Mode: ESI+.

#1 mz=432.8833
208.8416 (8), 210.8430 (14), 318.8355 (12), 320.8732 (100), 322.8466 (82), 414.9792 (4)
Reads as inorganic or metal-containing ion. A better scan would help confirm this. Elutes at 1.3 min.

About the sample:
Organism or sample type: Mus musculus
Mass spectrometer: LTQ Orbitrap Velos
Preparation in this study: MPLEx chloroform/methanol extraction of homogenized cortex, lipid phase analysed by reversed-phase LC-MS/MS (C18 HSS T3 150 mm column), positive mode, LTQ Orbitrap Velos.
This injection: time: 4 days; treatment: mock (PBS); method: LC-MS/MS lipidomics, positive mode, C18 150 mm; material: brain cortex; strain: C57BL/6J; extract: MPLEx chloroform/methanol, lipid phase
Dataset: Mouse cortex lipidome response to West Nile Virus
